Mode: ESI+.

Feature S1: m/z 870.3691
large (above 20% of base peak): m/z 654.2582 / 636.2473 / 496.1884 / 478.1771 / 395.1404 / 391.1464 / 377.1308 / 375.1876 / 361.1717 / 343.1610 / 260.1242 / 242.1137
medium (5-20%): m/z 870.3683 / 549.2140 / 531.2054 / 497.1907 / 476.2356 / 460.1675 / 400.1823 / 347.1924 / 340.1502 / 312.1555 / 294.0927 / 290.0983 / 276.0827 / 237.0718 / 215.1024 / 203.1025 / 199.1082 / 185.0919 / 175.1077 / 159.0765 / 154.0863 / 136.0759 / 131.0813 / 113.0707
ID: Small ions: 159.0765 C6H11N2O3+, 154.0863 C8H12NO2+, 136.0759 C8H10NO+, 131.0813 C5H11N2O2+, 113.0707 C5H9N2O+. tR 0.6 min.

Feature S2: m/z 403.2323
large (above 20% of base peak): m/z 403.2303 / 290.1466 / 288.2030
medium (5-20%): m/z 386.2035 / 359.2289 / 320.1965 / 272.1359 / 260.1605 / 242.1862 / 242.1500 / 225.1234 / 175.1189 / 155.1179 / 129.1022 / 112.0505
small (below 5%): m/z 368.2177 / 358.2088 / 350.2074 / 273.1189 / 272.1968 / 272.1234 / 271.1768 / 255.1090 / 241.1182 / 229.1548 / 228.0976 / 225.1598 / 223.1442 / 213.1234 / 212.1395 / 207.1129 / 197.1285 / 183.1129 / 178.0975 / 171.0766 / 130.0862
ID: Small ions: 171.0766 C7H11N2O3+, 155.1179 C8H15N2O+, 130.0862 C6H12NO2+, 129.1022 C6H13N2O+, 112.0505 C4H6N3O+. tR 0.6 min.

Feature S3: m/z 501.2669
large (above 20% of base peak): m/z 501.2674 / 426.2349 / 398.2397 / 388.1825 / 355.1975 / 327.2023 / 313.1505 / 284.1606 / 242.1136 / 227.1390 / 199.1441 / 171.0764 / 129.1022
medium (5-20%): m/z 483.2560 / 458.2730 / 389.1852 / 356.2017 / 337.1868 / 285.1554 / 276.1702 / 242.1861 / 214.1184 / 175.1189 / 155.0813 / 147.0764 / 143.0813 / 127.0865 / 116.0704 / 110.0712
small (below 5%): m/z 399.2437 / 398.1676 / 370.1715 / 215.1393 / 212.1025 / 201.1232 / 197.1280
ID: C21H37N6O8+; most likely C21H36N6O8 as [M+H]+. No structure assigned. tR 0.6 min.
Peaks: 501.2674 = C21H37N6O8+ precursor; 483.2560 = C21H35N6O7+ loss of H2O; 426.2349 = C19H32N5O6+ loss of C2H5NO2; 398.2397 = C18H32N5O5+; 398.1676 = C16H24N5O7+; 388.1825 = C15H26N5O7+; 370.1715 = C15H24N5O6+; 355.1975 = C16H27N4O5+; 313.1505 = C13H21N4O5+; 284.1606 = C13H22N3O4+; 276.1702 = C15H22N3O2+; 242.1861 = C12H24N3O2+; 242.1136 = C10H16N3O4+; 227.1390 = C11H19N2O3+; 215.1393 = C10H19N2O3+; 214.1184 = C9H16N3O3+; 212.1025 = C9H14N3O3+; 201.1232 = C9H17N2O3+; 199.1441 = C10H19N2O2+; 197.1280 = C10H17N2O2+; 175.1189 = C6H15N4O2+; 171.0764 = C7H11N2O3+; 155.0813 = C7H11N2O2+; 147.0764 = C5H11N2O3+; 143.0813 = C6H11N2O2+; 129.1022 = C6H13N2O+; 127.0865 = C6H11N2O+; 116.0704 = C5H10NO2+; 110.0712 = C5H8N3+

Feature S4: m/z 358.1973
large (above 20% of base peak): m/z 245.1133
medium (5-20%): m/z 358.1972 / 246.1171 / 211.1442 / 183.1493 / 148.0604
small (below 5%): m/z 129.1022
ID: [M+H]+ of C16H27N3O6; a weak lead is Ile-Pro-Glu, CCC(C)C(N)C(=O)N1CCCC1C(=O)NC(CCC(=O)O)C(=O)O or something close to it. tR 0.9 min.
Possible structures for C16H27N3O6 [M+H]+ (probability): Ile-Pro-Glu, CCC(C)C(N)C(=O)N1CCCC1C(=O)NC(CCC(=O)O)C(=O)O 0.16; Leu-Pro-Glu, CC(C)CC(N)C(=O)N1CCCC1C(=O)NC(CCC(=O)O)C(=O)O 0.10; not listed 0.74
Peaks: 358.1972 = C16H28N3O6+ precursor; 245.1133 = C10H17N2O5+; 211.1442 = C11H19N2O2+; 183.1493 = C10H19N2O+; 148.0604 = C5H10NO4+

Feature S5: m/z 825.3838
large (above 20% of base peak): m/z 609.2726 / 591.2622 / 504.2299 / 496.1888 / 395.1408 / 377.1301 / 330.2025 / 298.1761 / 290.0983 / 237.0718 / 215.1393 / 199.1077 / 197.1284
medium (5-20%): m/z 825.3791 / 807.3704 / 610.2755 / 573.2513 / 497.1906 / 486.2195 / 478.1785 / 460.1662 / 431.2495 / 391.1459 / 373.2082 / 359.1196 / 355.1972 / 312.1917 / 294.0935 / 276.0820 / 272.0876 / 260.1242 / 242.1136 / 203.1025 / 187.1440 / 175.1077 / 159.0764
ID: C32H57N8O17+; most likely C32H56N8O17 as [M+H]+. No structure assigned. tR 1.0 min.
Peaks: 825.3791 = C32H57N8O17+ precursor; 330.2025 = C15H28N3O5+; 312.1917 = C15H26N3O4+; 298.1761 = C14H24N3O4+; 294.0935 = C9H16N3O8+; 290.0983 = C10H16N3O7+; 272.0876 = C10H14N3O6+; 260.1242 = C10H18N3O5+; 242.1136 = C10H16N3O4+; 237.0718 = C7H13N2O7+; 215.1393 = C10H19N2O3+; 203.1025 = C8H15N2O4+; 199.1077 = C9H15N2O3+; 197.1284 = C10H17N2O2+; 187.1440 = C9H19N2O2+; 175.1077 = C7H15N2O3+; 159.0764 = C6H11N2O3+

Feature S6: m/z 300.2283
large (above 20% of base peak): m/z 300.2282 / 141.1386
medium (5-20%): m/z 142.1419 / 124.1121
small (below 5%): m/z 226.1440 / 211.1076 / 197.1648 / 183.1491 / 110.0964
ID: C15H30N3O3+; most likely C15H29N3O3 as [M+H]+. No structure assigned. Likely class: Carboxylic acids and derivatives. tR 2.0 min.
Peaks: 300.2282 = C15H30N3O3+ precursor; 141.1386 = C8H17N2+; 124.1121 = C8H14N+

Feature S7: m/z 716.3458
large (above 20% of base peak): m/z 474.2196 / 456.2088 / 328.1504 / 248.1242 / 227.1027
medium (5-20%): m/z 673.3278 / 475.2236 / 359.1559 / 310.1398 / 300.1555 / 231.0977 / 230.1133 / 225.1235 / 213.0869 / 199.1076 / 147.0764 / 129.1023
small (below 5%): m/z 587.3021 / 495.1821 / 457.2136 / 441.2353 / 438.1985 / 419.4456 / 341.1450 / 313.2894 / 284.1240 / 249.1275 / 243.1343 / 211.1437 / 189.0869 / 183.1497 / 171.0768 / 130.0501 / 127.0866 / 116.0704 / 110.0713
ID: Ion formula probably C30H50N7O13+. tR 2.2 min.
Peaks: 328.1504 = C14H22N3O6+; 310.1398 = C14H20N3O5+; 300.1555 = C13H22N3O5+; 284.1240 = C12H18N3O5+; 248.1242 = C9H18N3O5+; 231.0977 = C9H15N2O5+; 230.1133 = C9H16N3O4+; 227.1027 = C10H15N2O4+; 225.1235 = C11H17N2O3+; 213.0869 = C9H13N2O4+; 199.1076 = C9H15N2O3+; 147.0764 = C5H11N2O3+; 129.1023 = C6H13N2O+; 110.0713 = C5H8N3+

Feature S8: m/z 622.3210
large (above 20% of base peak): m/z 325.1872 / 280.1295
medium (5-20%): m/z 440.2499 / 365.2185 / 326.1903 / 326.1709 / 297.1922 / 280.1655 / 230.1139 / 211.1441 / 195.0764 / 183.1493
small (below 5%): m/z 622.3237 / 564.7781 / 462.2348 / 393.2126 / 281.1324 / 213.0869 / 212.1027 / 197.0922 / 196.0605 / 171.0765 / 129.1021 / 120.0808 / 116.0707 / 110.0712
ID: C28H44N7O9+; most likely C28H43N7O9 as [M+H]+. No structure assigned. tR 2.5 min.
Peaks: 622.3237 = C28H44N7O9+ precursor; 462.2348 = C22H32N5O6+; 440.2499 = C20H34N5O6+; 326.1709 = C15H24N3O5+; 280.1655 = C14H22N3O3+; 280.1295 = C13H18N3O4+; 230.1139 = C9H16N3O4+; 213.0869 = C9H13N2O4+; 212.1027 = C9H14N3O3+; 211.1441 = C11H19N2O2+; 195.0764 = C9H11N2O3+; 183.1493 = C10H19N2O+

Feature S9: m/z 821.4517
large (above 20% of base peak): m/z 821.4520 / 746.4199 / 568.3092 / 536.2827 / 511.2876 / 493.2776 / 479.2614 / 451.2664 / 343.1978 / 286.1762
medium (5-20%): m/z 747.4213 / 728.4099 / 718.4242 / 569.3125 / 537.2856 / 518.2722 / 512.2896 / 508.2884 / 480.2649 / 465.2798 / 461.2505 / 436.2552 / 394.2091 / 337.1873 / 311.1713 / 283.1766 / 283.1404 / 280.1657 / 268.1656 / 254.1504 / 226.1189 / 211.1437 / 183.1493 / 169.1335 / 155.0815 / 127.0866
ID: Mass differences fit C2H5NO2 to 746.4199. Small ions: 169.1335 C9H17N2O+, 155.0815 C7H11N2O2+, 127.0866 C6H11N2O+. tR 2.6 min.

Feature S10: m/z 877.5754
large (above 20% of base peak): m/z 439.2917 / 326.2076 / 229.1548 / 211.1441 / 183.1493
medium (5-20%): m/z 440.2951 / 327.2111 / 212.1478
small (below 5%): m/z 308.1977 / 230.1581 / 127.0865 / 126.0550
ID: Ion formula probably C44H77N8O10+. tR 2.8 min.
Peaks: 326.2076 = C16H28N3O4+; 229.1548 = C11H21N2O3+; 211.1441 = C11H19N2O2+; 183.1493 = C10H19N2O+

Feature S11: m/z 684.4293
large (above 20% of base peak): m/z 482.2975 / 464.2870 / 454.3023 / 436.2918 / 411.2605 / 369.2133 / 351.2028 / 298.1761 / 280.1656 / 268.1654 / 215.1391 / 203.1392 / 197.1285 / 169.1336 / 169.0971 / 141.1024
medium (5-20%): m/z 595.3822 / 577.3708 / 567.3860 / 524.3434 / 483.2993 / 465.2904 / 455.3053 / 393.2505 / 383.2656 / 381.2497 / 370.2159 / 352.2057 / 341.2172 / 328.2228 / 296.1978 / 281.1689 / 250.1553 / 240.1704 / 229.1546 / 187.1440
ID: Small ions: 169.1336 C9H17N2O+, 169.0971 C8H13N2O2+, 141.1024 C7H13N2O+. tR 3.0 min.

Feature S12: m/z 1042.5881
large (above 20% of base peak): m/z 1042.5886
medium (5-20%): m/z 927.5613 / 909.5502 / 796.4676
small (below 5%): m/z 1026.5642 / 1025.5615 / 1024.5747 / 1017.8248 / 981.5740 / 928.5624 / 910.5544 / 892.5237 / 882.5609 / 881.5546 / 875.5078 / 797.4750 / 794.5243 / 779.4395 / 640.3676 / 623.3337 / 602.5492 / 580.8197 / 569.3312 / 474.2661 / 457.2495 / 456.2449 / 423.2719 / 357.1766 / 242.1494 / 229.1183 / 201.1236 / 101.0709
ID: C45H80N13O15+; most likely C45H79N13O15 as [M+H]+. No structure assigned. tR 3.3 min.
Peaks: 1042.5886 = C45H80N13O15+ precursor; 1025.5615 = C45H77N12O15+ loss of NH3; 981.5740 = C44H77N12O13+ loss of CH3NO2; 927.5613 = C41H75N12O12+; 242.1494 = C11H20N3O3+; 229.1183 = C10H17N2O4+; 201.1236 = C9H17N2O3+; 101.0709 = C4H9N2O+

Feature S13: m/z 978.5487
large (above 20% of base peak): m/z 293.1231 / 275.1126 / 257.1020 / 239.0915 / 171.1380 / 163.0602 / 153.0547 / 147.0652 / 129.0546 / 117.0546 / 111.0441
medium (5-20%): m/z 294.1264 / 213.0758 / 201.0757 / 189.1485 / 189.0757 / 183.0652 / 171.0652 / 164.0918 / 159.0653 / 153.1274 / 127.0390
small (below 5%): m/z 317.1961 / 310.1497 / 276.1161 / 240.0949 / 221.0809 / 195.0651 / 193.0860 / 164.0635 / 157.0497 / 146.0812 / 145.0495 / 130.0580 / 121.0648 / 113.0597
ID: C44H84NO22+; most likely C22H40O11 as [2M+NH4]+. No structure assigned. Another ion of the same compound would help confirm this. tR 4.7 min.
Peaks: 293.1231 = C12H21O8+; 275.1126 = C12H19O7+; 257.1020 = C12H17O6+; 239.0915 = C12H15O5+; 221.0809 = C12H13O4+; 213.0758 = C10H13O5+; 201.0757 = C9H13O5+; 193.0860 = C11H13O3+; 189.1485 = C10H21O3+; 189.0757 = C8H13O5+; 183.0652 = C9H11O4+; 171.1380 = C10H19O2+; 171.0652 = C8H11O4+; 164.0918 = C6H14NO4+; 163.0602 = C6H11O5+; 159.0653 = C7H11O4+; 157.0497 = C7H9O4+; 153.1274 = C10H17O+; 153.0547 = C8H9O3+; 147.0652 = C6H11O4+; 129.0546 = C6H9O3+; 127.0390 = C6H7O3+; 117.0546 = C5H9O3+; 113.0597 = C6H9O2+; 111.0441 = C6H7O2+

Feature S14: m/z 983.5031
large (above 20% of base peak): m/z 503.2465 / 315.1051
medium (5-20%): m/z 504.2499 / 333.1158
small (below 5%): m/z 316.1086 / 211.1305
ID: Ion formula probably C44H80NaO22+. Likely class: Fatty Acyls. tR 4.7 min.
Peaks: 503.2465 = C22H40NaO11+; 333.1158 = C12H22NaO9+; 315.1051 = C12H20NaO8+

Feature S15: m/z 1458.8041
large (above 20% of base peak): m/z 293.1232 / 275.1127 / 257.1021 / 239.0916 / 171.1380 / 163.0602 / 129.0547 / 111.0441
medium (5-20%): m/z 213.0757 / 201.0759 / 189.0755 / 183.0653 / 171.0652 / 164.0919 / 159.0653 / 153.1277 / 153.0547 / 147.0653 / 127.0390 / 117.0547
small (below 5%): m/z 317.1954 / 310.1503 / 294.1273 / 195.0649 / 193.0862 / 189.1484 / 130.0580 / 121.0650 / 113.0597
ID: Small ions: 171.1380 C10H19O2+, 164.0919 C6H14NO4+, 163.0602 C6H11O5+, 159.0653 C7H11O4+, 153.1277 C10H17O+, 153.0547 C8H9O3+, 147.0653 C6H11O4+, 129.0547 C6H9O3+, 127.0390 C6H7O3+, 117.0547 C5H9O3+, 111.0441 C6H7O2+. Possible markers: 163.0602 (hexose oxonium). tR 4.7 min.

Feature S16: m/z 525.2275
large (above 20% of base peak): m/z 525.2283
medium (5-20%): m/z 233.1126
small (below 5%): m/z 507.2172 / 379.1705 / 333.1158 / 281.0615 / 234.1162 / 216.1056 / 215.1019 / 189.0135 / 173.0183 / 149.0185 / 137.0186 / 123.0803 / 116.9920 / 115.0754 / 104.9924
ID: Mass differences fit C6H10O4 to 379.1705. Small ions: 123.0803 C8H11O+, 115.0754 C6H11O2+. tR 4.7 min.

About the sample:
Sample origin: Pseudomonas sp. GM50
Acquired on: Q Exactive
Method: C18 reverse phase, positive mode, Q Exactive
Strain: Pseudomonas sp. GM50
Material: culture supernatant
Extract: methanol-water (1:1)
Medium: R2A
Title: Populus trees 153 microbial isolates
Accession: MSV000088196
